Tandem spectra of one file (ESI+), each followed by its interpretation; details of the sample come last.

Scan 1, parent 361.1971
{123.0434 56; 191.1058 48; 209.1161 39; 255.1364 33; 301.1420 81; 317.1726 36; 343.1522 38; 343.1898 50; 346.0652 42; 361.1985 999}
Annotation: Low-mass fragments fit 123.0434 C7H7O2+. RT 387 s.

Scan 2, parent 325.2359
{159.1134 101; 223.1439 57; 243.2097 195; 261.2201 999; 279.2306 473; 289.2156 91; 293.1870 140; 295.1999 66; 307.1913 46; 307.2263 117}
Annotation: Ion C19H33O4+, likely [M+H]+ of C19H32O4; structure open. RT 444 s.
Fragment ions: 243.2097 = C18H27+ loss of CH6O4; 261.2201 = C18H29O+ loss of CH2O2 + H2O; 279.2306 = C18H31O2+ loss of CH2O2; 289.2156 = C19H29O2+ loss of 2 H2O; 307.2263 = C19H31O3+ loss of H2O

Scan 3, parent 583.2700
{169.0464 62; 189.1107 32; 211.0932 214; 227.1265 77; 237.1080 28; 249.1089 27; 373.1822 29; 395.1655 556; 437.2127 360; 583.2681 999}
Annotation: Ion formula probably C27H44NaO12+. RT 461 s.
Fragment ions: 169.0464 = C6H10NaO4+; 189.1107 = C9H17O4+; 211.0932 = C9H16NaO4+; 227.1265 = C12H19O4+; 237.1080 = C11H18NaO4+; 249.1089 = C12H18NaO4+; 373.1822 = C16H30NaO8+; 395.1655 = C18H28NaO8+ loss of C9H16O4; 437.2127 = C21H34NaO8+ loss of C6H10O4; 583.2681 = C27H44NaO12+ precursor

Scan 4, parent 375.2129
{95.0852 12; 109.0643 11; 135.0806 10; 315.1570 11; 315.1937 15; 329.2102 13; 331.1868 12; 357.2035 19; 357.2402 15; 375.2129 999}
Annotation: Ion formula probably C20H32NaO5+. RT 480 s.
Fragment ions: 95.0852 = C7H11+; 109.0643 = C7H9O+; 135.0806 = C9H11O+; 315.1937 = C20H27O3+ loss of H5NaO2; 331.1868 = C18H28NaO4+ loss of C2H4O; 375.2129 = C20H32NaO5+ precursor

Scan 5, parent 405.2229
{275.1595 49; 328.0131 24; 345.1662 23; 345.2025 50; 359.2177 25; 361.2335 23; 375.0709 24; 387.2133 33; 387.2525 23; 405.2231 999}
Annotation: Ion formula probably C21H34NaO6+. RT 484 s.
Fragment ions: 275.1595 = C15H24NaO3+ loss of C6H10O3; 345.1662 = C18H26NaO5+ loss of C3H8O; 345.2025 = C19H30NaO4+ loss of C2H4O2; 359.2177 = C20H32NaO4+ loss of CH2O2; 361.2335 = C20H34NaO4+ loss of CO2; 387.2133 = C21H32NaO5+ loss of H2O; 405.2231 = C21H34NaO6+ precursor

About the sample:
Source given for the study: environmental samples
Acquired on: LTQ Orbitrap Elite
Study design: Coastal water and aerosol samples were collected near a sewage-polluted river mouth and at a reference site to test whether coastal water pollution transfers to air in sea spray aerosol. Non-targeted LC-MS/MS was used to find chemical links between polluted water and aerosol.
This injection: material: sea spray aerosol on filter
Project: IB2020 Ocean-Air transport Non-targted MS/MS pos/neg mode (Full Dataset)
